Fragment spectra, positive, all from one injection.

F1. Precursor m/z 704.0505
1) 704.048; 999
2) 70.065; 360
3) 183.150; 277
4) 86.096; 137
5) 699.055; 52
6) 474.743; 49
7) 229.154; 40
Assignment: By mass alone: 86.096 C5H12N+, 70.065 C4H8N+. RT = 8.0 min

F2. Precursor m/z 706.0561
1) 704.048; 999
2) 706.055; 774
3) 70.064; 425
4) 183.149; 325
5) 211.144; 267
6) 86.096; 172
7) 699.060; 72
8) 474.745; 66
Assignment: By mass alone: 86.096 C5H12N+, 70.064 C4H8N+. RT = 8.0 min

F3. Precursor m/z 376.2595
1) 376.259; 999 <C21H34N3O3+ (precursor)>
2) 292.201; 166 <C16H26N3O2+ (piece *Nc1cc(NC(=O)C(C)(C)C)cc(NC(=O)C(C)(C)C)c1)>
3) 209.130; 129 <C11H17N2O2+>
4) 302.186; 125 <C17H24N3O2+ (C4H10O lost)>
5) 125.070; 40 <C6H9N2O+>
Assignment: Likely CC(C)(C)C(=O)Nc1cc(NC(=O)C(C)(C)C)cc(NC(=O)C(C)(C)C)c1 (C21H33N3O3, [M+H]+). Class: Benzene and substituted derivatives. Estimated probability 0.72. RT = 9.5 min.
Structure candidates for C21H33N3O3 [M+H]+, most likely first: CC(C)(C)C(=O)Nc1cc(NC(=O)C(C)(C)C)cc(NC(=O)C(C)(C)C)c1 (72%); none of these (28%)

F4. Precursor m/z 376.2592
1) 376.259; 999 <C21H34N3O3+ (precursor)>
2) 292.202; 191 <C16H26N3O2+ (C5H8O lost)>
3) 209.128; 171 <C11H17N2O2+>
4) 302.186; 155 <C17H24N3O2+ (C4H10O lost)>
5) 275.176; 95 <C16H23N2O2+>
6) 218.129; 90 <C12H16N3O+>
7) 125.071; 36 <C6H9N2O+>
8) 191.118; 20 <C11H15N2O+>
Assignment: Tentatively CC(C)(C)C(=O)Nc1cc(NC(=O)C(C)(C)C)cc(NC(=O)C(C)(C)C)c1 (C21H33N3O3, [M+H]+). Class: Benzene and substituted derivatives. Estimated probability 0.69. RT = 9.5 min.
Structure candidates for C21H33N3O3 [M+H]+, most likely first: CC(C)(C)C(=O)Nc1cc(NC(=O)C(C)(C)C)cc(NC(=O)C(C)(C)C)c1 (69%); none of these (31%)

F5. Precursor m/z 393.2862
1) 376.259; 999 <C21H34N3O3+ (NH3 lost)>
2) 302.186; 192
3) 292.202; 115 <C16H26N3O2+>
4) 209.129; 82 <C11H17N2O2+>
Assignment: Tentatively CC(C)(C)C(=O)Nc1cc(NC(=O)C(C)(C)C)cc(NC(=O)C(C)(C)C)c1 (C21H33N3O3, [M+NH4]+). Class: Benzene and substituted derivatives. Estimated probability 0.65. RT = 9.5 min.
Structure candidates for C21H33N3O3 [M+NH4]+, most likely first: CC(C)(C)C(=O)Nc1cc(NC(=O)C(C)(C)C)cc(NC(=O)C(C)(C)C)c1 (65%); N-[3,5-bis(2-methylbutanoylamino)phenyl]-2-methylbutanamide, CCC(C)C(=O)Nc1cc(NC(=O)C(C)CC)cc(NC(=O)C(C)CC)c1 (5%); none of these (30%)

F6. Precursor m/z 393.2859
1) 376.260; 999 <C21H34N3O3+ (NH3 lost)>
2) 302.187; 210
3) 292.202; 126 <C16H26N3O2+>
4) 209.128; 93 <C11H17N2O2+>
5) 218.129; 25
Assignment: Tentatively CC(C)(C)C(=O)Nc1cc(NC(=O)C(C)(C)C)cc(NC(=O)C(C)(C)C)c1 (C21H33N3O3, [M+NH4]+). Class: Benzene and substituted derivatives. Estimated probability 0.65. RT = 9.5 min.
Structure candidates for C21H33N3O3 [M+NH4]+, most likely first: CC(C)(C)C(=O)Nc1cc(NC(=O)C(C)(C)C)cc(NC(=O)C(C)(C)C)c1 (65%); N-[3,5-bis(2-methylbutanoylamino)phenyl]-2-methylbutanamide, CCC(C)C(=O)Nc1cc(NC(=O)C(C)CC)cc(NC(=O)C(C)CC)c1 (5%); none of these (30%)

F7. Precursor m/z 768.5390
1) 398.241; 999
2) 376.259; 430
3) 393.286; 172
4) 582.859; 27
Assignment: Tentative composition C42H70N7O6+. Another ion of the same compound would help confirm this. Estimated probability 0.54. RT = 9.6 min

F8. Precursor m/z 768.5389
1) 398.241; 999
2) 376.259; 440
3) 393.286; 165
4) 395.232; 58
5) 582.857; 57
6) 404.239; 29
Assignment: Tentative composition C42H70N7O6+. Another ion of the same compound would help confirm this. Estimated probability 0.56. RT = 9.6 min

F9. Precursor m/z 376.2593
1) 376.261; 999 <C21H34N3O3+ (precursor)>
2) 292.204; 158
3) 209.130; 151 <C11H17N2O2+>
4) 302.188; 140 <C17H24N3O2+ (C4H10O lost)>
5) 218.129; 85 <C12H16N3O+>
6) 275.176; 85 <C16H23N2O2+>
7) 125.071; 38 <C6H9N2O+>
Assignment: Tentatively CC(C)(C)C(=O)Nc1cc(NC(=O)C(C)(C)C)cc(NC(=O)C(C)(C)C)c1 (C21H33N3O3, [M+H]+). Class: Benzene and substituted derivatives. Estimated probability 0.68. RT = 9.7 min.
Structure candidates for C21H33N3O3 [M+H]+, most likely first: CC(C)(C)C(=O)Nc1cc(NC(=O)C(C)(C)C)cc(NC(=O)C(C)(C)C)c1 (68%); none of these (32%)

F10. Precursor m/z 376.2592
1) 376.260; 999 <C21H34N3O3+ (precursor)>
2) 292.202; 173 <C16H26N3O2+ (piece *Nc1cc(NC(=O)C(C)(C)C)cc(NC(=O)C(C)(C)C)c1)>
3) 302.187; 147 <C17H24N3O2+ (C4H10O lost)>
4) 209.129; 133 <C11H17N2O2+>
5) 125.071; 30 <C6H9N2O+>
Assignment: Likely CC(C)(C)C(=O)Nc1cc(NC(=O)C(C)(C)C)cc(NC(=O)C(C)(C)C)c1 (C21H33N3O3, [M+H]+). Class: Benzene and substituted derivatives. Estimated probability 0.72. RT = 9.7 min.
Structure candidates for C21H33N3O3 [M+H]+, most likely first: CC(C)(C)C(=O)Nc1cc(NC(=O)C(C)(C)C)cc(NC(=O)C(C)(C)C)c1 (72%); none of these (28%)

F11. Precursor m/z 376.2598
1) 376.259; 999 <C21H34N3O3+ (precursor)>
2) 209.129; 178 <C11H17N2O2+>
3) 292.204; 165
4) 302.186; 159 <C17H24N3O2+ (C4H10O lost)>
5) 126.055; 43 <C6H8NO2+>
Assignment: Likely formula C21H33N3O3 ([M+H]+, ion C21H34N3O3+). Estimated probability 0.85. RT = 9.7 min.
Structure candidates for C21H33N3O3 [M+H]+, most likely first: CC(C)(C)C(=O)Nc1cc(NC(=O)C(C)(C)C)cc(NC(=O)C(C)(C)C)c1 (45%); N-[3,5-bis(2-methylbutanoylamino)phenyl]-2-methylbutanamide, CCC(C)C(=O)Nc1cc(NC(=O)C(C)CC)cc(NC(=O)C(C)CC)c1 (7%); CC(C)(C)C(=O)Nc1ccc(NC(=O)C(C)(C)C)c(NC(=O)C(C)(C)C)c1 (4%); N-[3,5-bis(3-methylbutanoylamino)phenyl]-3-methylbutanamide, CC(C)CC(=O)Nc1cc(NC(=O)CC(C)C)cc(NC(=O)CC(C)C)c1 (4%); none of these (40%)

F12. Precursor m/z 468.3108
1) 150.055; 999 <C8H8NO2+>
2) 450.300; 299 <C29H40NO3+ (H2O lost)>
3) 432.290; 245 <C29H38NO2+ (2 H2O lost)>
4) 134.060; 153 <C8H8NO+>
5) 81.069; 124 <C6H9+>
6) 93.070; 58 <C7H9+>
7) 106.065; 57 <C7H8N+>
8) 127.075; 51 <C7H11O2+>
9) 190.086; 49 <C11H12NO2+>
Assignment: Likely formula C29H41NO4 ([M+H]+, ion C29H42NO4+). Class: Prenol lipids. Estimated probability 0.88. RT = 13.1 min.
Structure candidates for C29H41NO4 [M+H]+, most likely first: Xanthomonic acid, CC(=CCCC(C)=CCc1cc(C(=O)O)ccc1N)CCC=C(C)CCC=C(C)CCC(=O)O (48%); none of these (52%)

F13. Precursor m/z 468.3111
1) 150.055; 999 <C8H8NO2+>
2) 450.300; 280 <C29H40NO3+ (H2O lost)>
3) 432.289; 217 <C29H38NO2+ (2 H2O lost)>
4) 134.060; 190 <C8H8NO+>
5) 81.069; 134 <C6H9+>
6) 106.065; 78 <C7H8N+>
7) 190.087; 72 <C11H12NO2+>
8) 135.116; 63 <C10H15+>
9) 85.064; 59 <C5H9O+>
10) 274.181; 50 <C17H24NO2+>
Assignment: Likely formula C29H41NO4 ([M+H]+, ion C29H42NO4+). Class: Prenol lipids. Estimated probability 0.89. RT = 13.1 min.
Structure candidates for C29H41NO4 [M+H]+, most likely first: Xanthomonic acid, CC(=CCCC(C)=CCc1cc(C(=O)O)ccc1N)CCC=C(C)CCC=C(C)CCC(=O)O (48%); none of these (52%)

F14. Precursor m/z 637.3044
1) 637.305; 999 <C33H51O8P2+ (precursor)>
2) 337.024; 656
3) 393.087; 422 <C15H23O8P2+>
4) 581.242; 270 <C29H43O8P2+ (C4H8 lost)>
5) 147.117; 193 <C11H15+>
6) 525.180; 173 <C25H35O8P2+>
7) 239.047; 104
8) 163.014; 36 <C5H8O4P+>
Assignment: Tentatively CC(C)(C)c1ccc(OP2(=O)OCC3(CO2)COP(=O)(Oc2ccc(C(C)(C)C)cc2C(C)(C)C)OC3)c(C(C)(C)C)c1 (C33H50O8P2, [M+H]+). Estimated probability 0.63. RT = 15.8 min.
Structure candidates for C33H50O8P2 [M+H]+, most likely first: CC(C)(C)c1ccc(OP2(=O)OCC3(CO2)COP(=O)(Oc2ccc(C(C)(C)C)cc2C(C)(C)C)OC3)c(C(C)(C)C)c1 (63%); none of these (37%)

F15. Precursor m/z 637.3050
1) 637.305; 999 <C33H51O8P2+ (precursor)>
2) 337.024; 701
3) 393.087; 516 <C15H23O8P2+>
4) 581.243; 285 <C29H43O8P2+ (C4H8 lost)>
5) 147.117; 205 <C11H15+>
6) 525.181; 200 <C25H35O8P2+>
7) 239.048; 100
8) 469.119; 67 <C21H27O8P2+>
9) 83.049; 64 <C5H7O+>
10) 163.016; 40 <C5H8O4P+>
Assignment: Tentatively CC(C)(C)c1ccc(OP2(=O)OCC3(CO2)COP(=O)(Oc2ccc(C(C)(C)C)cc2C(C)(C)C)OC3)c(C(C)(C)C)c1 (C33H50O8P2, [M+H]+). Estimated probability 0.64. RT = 15.8 min.
Structure candidates for C33H50O8P2 [M+H]+, most likely first: CC(C)(C)c1ccc(OP2(=O)OCC3(CO2)COP(=O)(Oc2ccc(C(C)(C)C)cc2C(C)(C)C)OC3)c(C(C)(C)C)c1 (64%); none of these (36%)

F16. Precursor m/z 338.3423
1) 338.342; 999 <C22H44NO+ (precursor)>
2) 321.315; 183 <C22H41O+ (NH3 lost)>
3) 83.085; 170 <C6H11+>
4) 95.085; 110 <C7H11+>
5) 69.069; 105 <C5H9+>
6) 97.101; 104 <C7H13+>
7) 114.092; 72 <C6H12NO+>
8) 109.101; 67 <C8H13+>
9) 139.111; 38 <C9H15O+>
10) 170.154; 36 <C10H20NO+>
Assignment: Tentatively the lipid FA 22:1 amide (C22H43NO, [M+H]+). Estimated probability 0.50. RT = 17.8 min

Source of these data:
Organism or sample type: Burkholderia dolosa
Instrument: impact II
Strain: AU0645
Extract: solid-phase extraction
Time: 48 h
Medium: LB
Study: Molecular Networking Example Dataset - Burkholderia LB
